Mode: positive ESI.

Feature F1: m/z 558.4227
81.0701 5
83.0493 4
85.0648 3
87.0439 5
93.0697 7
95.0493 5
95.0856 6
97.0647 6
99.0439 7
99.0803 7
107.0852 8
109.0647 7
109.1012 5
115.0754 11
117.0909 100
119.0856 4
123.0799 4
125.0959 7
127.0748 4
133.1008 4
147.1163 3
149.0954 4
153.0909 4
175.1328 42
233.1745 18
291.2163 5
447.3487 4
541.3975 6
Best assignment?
[M+NH4]+ of C27H56O10, probably PPG (9), CC(O)COC(C)COC(C)COC(C)COC(C)COC(C)COC(C)COC(C)COC(C)CO. (p = 0.81). RT 4.7 min.
Assigned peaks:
81.0701: C6H9+
83.0493: C5H7O+
87.0439: C4H7O2+
93.0697: C7H9+
95.0493: C6H7O+
95.0856: C7H11+
97.0647: C6H9O+
99.0439: C5H7O2+
99.0803: C6H11O+
107.0852: C8H11+
109.0647: C7H9O+
109.1012: C8H13+
115.0754: C6H11O2+
117.0909: C6H13O2+
119.0856: C9H11+
123.0799: C8H11O+
133.1008: C10H13+
149.0954: C10H13O+
175.1328: C9H19O3+
233.1745: C12H25O4+
291.2163: C15H31O5+
Chance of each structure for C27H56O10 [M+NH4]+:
0.81 PPG (9), CC(O)COC(C)COC(C)COC(C)COC(C)COC(C)COC(C)COC(C)COC(C)CO
0.19 none of these

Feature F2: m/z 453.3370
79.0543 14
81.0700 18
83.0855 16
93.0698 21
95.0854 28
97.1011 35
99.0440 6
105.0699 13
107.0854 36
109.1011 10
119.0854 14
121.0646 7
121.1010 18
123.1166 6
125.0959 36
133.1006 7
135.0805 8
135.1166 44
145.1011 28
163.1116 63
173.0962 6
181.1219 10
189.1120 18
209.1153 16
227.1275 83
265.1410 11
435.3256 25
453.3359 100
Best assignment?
Tentative composition C30H45O3+. (p = 0.81). RT 4.7 min.
Assigned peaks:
79.0543: C6H7+
81.0700: C6H9+
83.0855: C6H11+
93.0698: C7H9+
95.0854: C7H11+
97.1011: C7H13+
99.0440: C5H7O2+
105.0699: C8H9+
107.0854: C8H11+
109.1011: C8H13+
119.0854: C9H11+
121.0646: C8H9O+
123.1166: C9H15+
133.1006: C10H13+
135.1166: C10H15+
145.1011: C11H13+
163.1116: C11H15O+
173.0962: C12H13O+
181.1219: C11H17O2+
435.3256: C30H43O2+ (H2O lost)
453.3359: C30H45O3+ (precursor)

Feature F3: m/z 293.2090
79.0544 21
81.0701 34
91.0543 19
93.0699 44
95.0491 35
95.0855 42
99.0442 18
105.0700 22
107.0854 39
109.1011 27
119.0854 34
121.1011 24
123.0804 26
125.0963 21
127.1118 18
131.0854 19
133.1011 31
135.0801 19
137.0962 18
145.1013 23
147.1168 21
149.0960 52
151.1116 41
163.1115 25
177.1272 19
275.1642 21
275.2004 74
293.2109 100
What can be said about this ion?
Low-mass fragments fit 163.1115 C11H15O+, 127.1118 C8H15O+, 109.1011 C8H13+, 99.0442 C5H7O2+, 95.0855 C7H11+, 93.0699 C7H9+, 91.0543 C7H7+, 81.0701 C6H9+, 79.0544 C6H7+. RT 4.7 min.

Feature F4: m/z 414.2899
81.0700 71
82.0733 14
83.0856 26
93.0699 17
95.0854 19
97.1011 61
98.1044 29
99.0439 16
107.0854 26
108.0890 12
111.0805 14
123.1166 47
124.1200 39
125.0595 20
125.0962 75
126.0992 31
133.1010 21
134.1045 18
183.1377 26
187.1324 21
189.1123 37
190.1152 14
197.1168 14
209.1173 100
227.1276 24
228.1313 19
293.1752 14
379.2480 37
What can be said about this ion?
Low-mass fragments fit 133.1010 C10H13+, 125.0595 C7H9O2+, 123.1166 C9H15+, 111.0805 C7H11O+, 107.0854 C8H11+, 99.0439 C5H7O2+, 97.1011 C7H13+, 95.0854 C7H11+, 93.0699 C7H9+, 83.0856 C6H11+, 81.0700 C6H9+. RT 4.7 min.

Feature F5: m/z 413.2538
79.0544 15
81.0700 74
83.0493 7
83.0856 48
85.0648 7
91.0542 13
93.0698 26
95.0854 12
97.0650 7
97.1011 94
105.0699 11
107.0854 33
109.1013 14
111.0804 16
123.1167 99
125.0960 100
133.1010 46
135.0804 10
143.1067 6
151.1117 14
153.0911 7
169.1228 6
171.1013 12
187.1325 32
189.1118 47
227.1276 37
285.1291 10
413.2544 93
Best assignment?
Tentative composition C22H37O7+. (p = 0.64). RT 4.7 min.
Assigned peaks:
79.0544: C6H7+
81.0700: C6H9+
83.0493: C5H7O+
83.0856: C6H11+
85.0648: C5H9O+
91.0542: C7H7+
93.0698: C7H9+
95.0854: C7H11+
97.0650: C6H9O+
97.1011: C7H13+
105.0699: C8H9+
107.0854: C8H11+
109.1013: C8H13+
111.0804: C7H11O+
123.1167: C9H15+
133.1010: C10H13+
143.1067: C8H15O2+
151.1117: C10H15O+
153.0911: C9H13O2+
169.1228: C10H17O2+
171.1013: C9H15O3+
187.1325: C10H19O3+
189.1118: C9H17O4+
227.1276: C12H19O4+
413.2544: C22H37O7+ (precursor)

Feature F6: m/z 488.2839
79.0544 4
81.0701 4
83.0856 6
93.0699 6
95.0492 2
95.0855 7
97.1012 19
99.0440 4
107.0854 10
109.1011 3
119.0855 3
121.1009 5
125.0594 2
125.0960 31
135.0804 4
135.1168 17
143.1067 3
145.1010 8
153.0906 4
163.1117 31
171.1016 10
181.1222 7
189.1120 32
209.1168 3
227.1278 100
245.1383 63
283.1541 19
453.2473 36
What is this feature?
Formula candidates: C24H42NO9+ (score 0.31, explains 100%). Precursor loses H2O + NH3 to 453.2473. Low-mass fragments fit 171.1016 C9H15O3+, 163.1117 C11H15O+, 145.1010 C11H13+, 135.1168 C10H15+, 107.0854 C8H11+, 97.1012 C7H13+, 95.0855 C7H11+, 93.0699 C7H9+, 83.0856 C6H11+. RT 4.7 min.

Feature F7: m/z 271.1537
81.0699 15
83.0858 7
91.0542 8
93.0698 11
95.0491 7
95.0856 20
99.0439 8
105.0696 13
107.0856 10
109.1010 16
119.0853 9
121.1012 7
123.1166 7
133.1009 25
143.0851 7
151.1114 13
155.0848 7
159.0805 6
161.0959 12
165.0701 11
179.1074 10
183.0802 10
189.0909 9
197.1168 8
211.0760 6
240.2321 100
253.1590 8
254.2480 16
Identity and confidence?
Precursor loses C6H10O5 to 109.1010. Low-mass fragments fit 151.1114 C10H15O+, 133.1009 C10H13+, 123.1166 C9H15+, 119.0853 C9H11+, 109.1010 C8H13+, 107.0856 C8H11+, 105.0696 C8H9+, 99.0439 C5H7O2+, 95.0856 C7H11+, 95.0491 C6H7O+, 93.0698 C7H9+, 91.0542 C7H7+, 83.0858 C6H11+, 81.0699 C6H9+. RT 4.7 min.

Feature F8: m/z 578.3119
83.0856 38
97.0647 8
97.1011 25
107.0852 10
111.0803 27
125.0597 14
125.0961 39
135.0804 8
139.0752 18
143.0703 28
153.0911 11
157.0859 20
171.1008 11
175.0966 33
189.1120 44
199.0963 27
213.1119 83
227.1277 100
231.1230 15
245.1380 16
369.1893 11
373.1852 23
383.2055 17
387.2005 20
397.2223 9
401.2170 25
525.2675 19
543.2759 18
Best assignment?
Formula candidates: C29H49NNaO7S+ (score 0.10, explains 96%). Precursor loses H2O + NH3 to 543.2759. Low-mass fragments fit 157.0859 C8H13O3+, 153.0911 C9H13O2+, 143.0703 C7H11O3+, 125.0597 C7H9O2+, 111.0803 C7H11O+, 107.0852 C8H11+, 97.1011 C7H13+, 97.0647 C6H9O+, 83.0856 C6H11+. RT 4.7 min.

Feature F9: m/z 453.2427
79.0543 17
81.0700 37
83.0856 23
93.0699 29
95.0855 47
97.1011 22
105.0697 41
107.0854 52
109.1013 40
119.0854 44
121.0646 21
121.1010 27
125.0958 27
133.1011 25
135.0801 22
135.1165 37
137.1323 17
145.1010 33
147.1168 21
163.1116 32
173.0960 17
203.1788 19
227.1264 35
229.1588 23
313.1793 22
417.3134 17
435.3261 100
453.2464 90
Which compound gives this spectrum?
Low-mass fragments fit 163.1116 C11H15O+, 147.1168 C11H15+, 145.1010 C11H13+, 137.1323 C10H17+, 135.1165 C10H15+, 133.1011 C10H13+, 121.0646 C8H9O+, 119.0854 C9H11+, 109.1013 C8H13+, 107.0854 C8H11+, 105.0697 C8H9+, 97.1011 C7H13+, 95.0855 C7H11+, 93.0699 C7H9+, 83.0856 C6H11+, 81.0700 C6H9+, 79.0543 C6H7+. RT 4.7 min.

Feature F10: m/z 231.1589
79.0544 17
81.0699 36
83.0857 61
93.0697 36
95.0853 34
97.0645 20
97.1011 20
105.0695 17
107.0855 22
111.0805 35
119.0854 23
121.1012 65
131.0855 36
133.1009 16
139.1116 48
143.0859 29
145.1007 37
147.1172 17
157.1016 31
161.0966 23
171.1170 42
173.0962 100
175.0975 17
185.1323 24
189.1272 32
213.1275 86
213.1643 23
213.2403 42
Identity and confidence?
C12H23O4+; most likely C12H22O4 as [M+H]+. No structure assigned. (p = 0.94). RT 4.7 min.
Assigned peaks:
79.0544: C6H7+
81.0699: C6H9+
83.0857: C6H11+
93.0697: C7H9+
95.0853: C7H11+
97.0645: C6H9O+
97.1011: C7H13+
105.0695: C8H9+
107.0855: C8H11+
111.0805: C7H11O+
119.0854: C9H11+
131.0855: C10H11+
133.1009: C10H13+ (C2H10O4 lost)
139.1116: C9H15O+ (C3H8O3 lost)
143.0859: C11H11+ (CH12O4 lost)
145.1007: C11H13+ (CH10O4 lost)
147.1172: C11H15+ (CH8O4 lost)
161.0966: C11H13O+ (CH10O3 lost)

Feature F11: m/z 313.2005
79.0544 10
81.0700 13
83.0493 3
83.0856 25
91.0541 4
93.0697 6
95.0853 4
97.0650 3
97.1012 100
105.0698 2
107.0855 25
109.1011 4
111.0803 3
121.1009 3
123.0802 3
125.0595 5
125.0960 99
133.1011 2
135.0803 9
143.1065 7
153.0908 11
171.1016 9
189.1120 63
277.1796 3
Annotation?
Tentative composition C17H29O5+. (p = 0.88). RT 4.7 min.
Assigned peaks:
79.0544: C6H7+
81.0700: C6H9+
83.0856: C6H11+
91.0541: C7H7+
93.0697: C7H9+
95.0853: C7H11+
97.1012: C7H13+
107.0855: C8H11+
109.1011: C8H13+
125.0595: C7H9O2+
143.1065: C8H15O2+
153.0908: C9H13O2+
171.1016: C9H15O3+
189.1120: C9H17O4+

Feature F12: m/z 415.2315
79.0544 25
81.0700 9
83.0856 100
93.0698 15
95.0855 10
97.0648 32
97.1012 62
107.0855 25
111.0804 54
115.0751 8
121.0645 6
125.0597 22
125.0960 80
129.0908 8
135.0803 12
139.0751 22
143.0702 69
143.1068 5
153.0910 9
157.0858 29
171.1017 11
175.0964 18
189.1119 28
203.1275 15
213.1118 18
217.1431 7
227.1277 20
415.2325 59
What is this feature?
Tentative composition C21H35O8+. (p = 0.58). RT 4.7 min.
Assigned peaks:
79.0544: C6H7+
81.0700: C6H9+
83.0856: C6H11+
93.0698: C7H9+
95.0855: C7H11+
97.0648: C6H9O+
97.1012: C7H13+
107.0855: C8H11+
111.0804: C7H11O+
115.0751: C6H11O2+
121.0645: C8H9O+
125.0597: C7H9O2+
129.0908: C7H13O2+
139.0751: C8H11O2+
143.0702: C7H11O3+
143.1068: C8H15O2+
153.0910: C9H13O2+
157.0858: C8H13O3+
171.1017: C9H15O3+
175.0964: C8H15O4+
189.1119: C9H17O4+
203.1275: C10H19O4+
213.1118: C11H17O4+
217.1431: C11H21O4+
227.1277: C12H19O4+
415.2325: C21H35O8+ (precursor)

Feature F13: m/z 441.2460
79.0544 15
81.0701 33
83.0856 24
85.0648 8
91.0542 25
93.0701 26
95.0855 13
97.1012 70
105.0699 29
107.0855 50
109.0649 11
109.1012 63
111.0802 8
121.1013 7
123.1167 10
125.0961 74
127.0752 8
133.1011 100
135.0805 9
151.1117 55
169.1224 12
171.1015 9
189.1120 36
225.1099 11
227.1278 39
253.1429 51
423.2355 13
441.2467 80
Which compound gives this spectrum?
Tentative composition C23H37O8+. Possibly formed in the source. (p = 0.60). RT 4.7 min.
Assigned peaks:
79.0544: C6H7+
81.0701: C6H9+
83.0856: C6H11+
85.0648: C5H9O+
91.0542: C7H7+
93.0701: C7H9+
95.0855: C7H11+
97.1012: C7H13+
105.0699: C8H9+
107.0855: C8H11+
109.0649: C7H9O+
109.1012: C8H13+
111.0802: C7H11O+
123.1167: C9H15+
127.0752: C7H11O2+
133.1011: C10H13+
151.1117: C10H15O+
169.1224: C10H17O2+
171.1015: C9H15O3+
189.1120: C9H17O4+
227.1278: C12H19O4+
253.1429: C14H21O4+
441.2467: C23H37O8+ (precursor)

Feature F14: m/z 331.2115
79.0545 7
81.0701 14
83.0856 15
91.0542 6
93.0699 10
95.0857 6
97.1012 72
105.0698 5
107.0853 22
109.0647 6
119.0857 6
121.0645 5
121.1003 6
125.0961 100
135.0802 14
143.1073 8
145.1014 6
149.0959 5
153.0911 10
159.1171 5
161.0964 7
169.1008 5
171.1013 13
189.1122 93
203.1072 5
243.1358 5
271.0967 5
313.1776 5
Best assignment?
C17H31O6+; most likely C17H30O6 as [M+H]+. No structure assigned. (p = 0.87). RT 4.7 min.
Assigned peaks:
79.0545: C6H7+
81.0701: C6H9+
83.0856: C6H11+
91.0542: C7H7+
93.0699: C7H9+
95.0857: C7H11+
97.1012: C7H13+
105.0698: C8H9+
107.0853: C8H11+
109.0647: C7H9O+
119.0857: C9H11+
121.0645: C8H9O+
143.1073: C8H15O2+
145.1014: C11H13+
149.0959: C10H13O+
153.0911: C9H13O2+
159.1171: C12H15+
161.0964: C11H13O+
169.1008: C13H13+
171.1013: C9H15O3+
189.1122: C9H17O4+

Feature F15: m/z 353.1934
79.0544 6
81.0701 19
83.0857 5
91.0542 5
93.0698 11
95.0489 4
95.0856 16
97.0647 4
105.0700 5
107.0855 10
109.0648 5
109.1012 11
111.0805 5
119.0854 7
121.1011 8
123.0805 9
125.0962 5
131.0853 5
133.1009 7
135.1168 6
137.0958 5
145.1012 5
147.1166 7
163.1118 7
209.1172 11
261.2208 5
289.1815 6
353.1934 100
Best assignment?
C17H30NaO6+; most likely C17H30O6 as [M+Na]+. No structure assigned. Likely class: Fatty Acyls. This ion alone may not settle the call. (p = 0.88). RT 4.7 min.
Assigned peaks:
79.0544: C6H7+
81.0701: C6H9+
83.0857: C6H11+
91.0542: C7H7+
93.0698: C7H9+
95.0489: C6H7O+
95.0856: C7H11+
97.0647: C6H9O+
105.0700: C8H9+
107.0855: C8H11+
109.0648: C7H9O+
109.1012: C8H13+
111.0805: C7H11O+
119.0854: C9H11+
123.0805: C8H11O+
131.0853: C10H11+
133.1009: C10H13+
135.1168: C10H15+
137.0958: C9H13O+
145.1012: C11H13+
147.1166: C11H15+
163.1118: C11H15O+
209.1172: C12H17O3+
353.1934: C17H30NaO6+ (precursor)

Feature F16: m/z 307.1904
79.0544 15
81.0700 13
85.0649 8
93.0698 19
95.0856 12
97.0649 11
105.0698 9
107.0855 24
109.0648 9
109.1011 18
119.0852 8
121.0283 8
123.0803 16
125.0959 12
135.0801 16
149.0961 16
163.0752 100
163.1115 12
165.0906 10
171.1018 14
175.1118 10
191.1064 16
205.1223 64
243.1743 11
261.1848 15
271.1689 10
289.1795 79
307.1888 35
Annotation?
Tentatively the lipid FA 18:5;O2 (C18H26O4, [M+H]+). (p = 0.66). RT 4.7 min.
Assigned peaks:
79.0544: C6H7+
81.0700: C6H9+
85.0649: C5H9O+
93.0698: C7H9+
95.0856: C7H11+
97.0649: C6H9O+
105.0698: C8H9+
107.0855: C8H11+
109.0648: C7H9O+
109.1011: C8H13+
119.0852: C9H11+
121.0283: C7H5O2+
123.0803: C8H11O+
149.0961: C10H13O+
163.0752: C10H11O2+
163.1115: C11H15O+
165.0906: C10H13O2+
171.1018: C9H15O3+
175.1118: C12H15O+
191.1064: C12H15O2+
205.1223: C13H17O2+
243.1743: C17H23O+ (CH2O2 + H2O lost)
261.1848: C17H25O2+ (CH2O2 lost)
271.1689: C18H23O2+ (2 H2O lost)
289.1795: C18H25O3+ (H2O lost)
307.1888: C18H27O4+ (precursor)

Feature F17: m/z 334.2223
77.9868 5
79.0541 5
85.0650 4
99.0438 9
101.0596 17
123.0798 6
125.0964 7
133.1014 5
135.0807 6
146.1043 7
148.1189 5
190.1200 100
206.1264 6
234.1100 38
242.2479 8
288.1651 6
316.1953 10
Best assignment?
Tentative composition C16H32NO6+. This ion alone may not settle the call. (p = 0.62). RT 4.7 min.
Assigned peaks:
79.0541: C6H7+
85.0650: C5H9O+
99.0438: C5H7O2+
101.0596: C5H9O2+
123.0798: C8H11O+
133.1014: C10H13+

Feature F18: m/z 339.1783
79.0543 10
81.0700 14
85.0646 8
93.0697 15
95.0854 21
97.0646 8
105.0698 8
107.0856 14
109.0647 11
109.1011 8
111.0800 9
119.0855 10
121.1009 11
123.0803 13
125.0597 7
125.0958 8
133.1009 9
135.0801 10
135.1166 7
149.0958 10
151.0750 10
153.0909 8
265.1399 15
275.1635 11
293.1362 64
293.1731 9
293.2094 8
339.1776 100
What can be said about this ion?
Formula candidates: C16H26F3O4+ (score 0.22, explains 91%); C16H28NaO6+ (score 0.09, explains 91%). Precursor loses CH2O2 to 293.1731, C2H6O to 293.1362. Low-mass fragments fit 149.0958 C10H13O+, 135.1166 C10H15+, 133.1009 C10H13+, 125.0597 C7H9O2+, 123.0803 C8H11O+, 119.0855 C9H11+, 109.1011 C8H13+, 109.0647 C7H9O+, 107.0856 C8H11+, 105.0698 C8H9+, 97.0646 C6H9O+, 95.0854 C7H11+, 93.0697 C7H9+, 85.0646 C5H9O+, 81.0700 C6H9+, 79.0543 C6H7+. RT 4.7 min.

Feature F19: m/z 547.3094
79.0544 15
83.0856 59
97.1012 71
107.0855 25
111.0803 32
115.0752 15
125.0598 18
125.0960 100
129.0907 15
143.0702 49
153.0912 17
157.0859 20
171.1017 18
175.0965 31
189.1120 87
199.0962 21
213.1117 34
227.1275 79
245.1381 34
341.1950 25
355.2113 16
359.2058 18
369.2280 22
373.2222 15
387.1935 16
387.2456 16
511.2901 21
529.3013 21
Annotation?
Tentative composition C27H47O11+. RT 4.8 min.
Assigned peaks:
79.0544: C6H7+
83.0856: C6H11+
97.1012: C7H13+
107.0855: C8H11+
111.0803: C7H11O+
115.0752: C6H11O2+
125.0598: C7H9O2+
129.0907: C7H13O2+
143.0702: C7H11O3+
153.0912: C9H13O2+
157.0859: C8H13O3+
171.1017: C9H15O3+
175.0965: C8H15O4+
189.1120: C9H17O4+
199.0962: C10H15O4+
213.1117: C11H17O4+
227.1275: C12H19O4+
245.1381: C12H21O5+
341.1950: C18H29O6+
355.2113: C19H31O6+
359.2058: C18H31O7+
369.2280: C20H33O6+
373.2222: C19H33O7+
511.2901: C27H43O9+ (2 H2O lost)
529.3013: C27H45O10+ (H2O lost)

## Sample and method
Source given for the study: Homo sapiens
Acquired on: Q Exactive
Sample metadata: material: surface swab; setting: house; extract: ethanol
Study: Homechem LCMS data
Tags: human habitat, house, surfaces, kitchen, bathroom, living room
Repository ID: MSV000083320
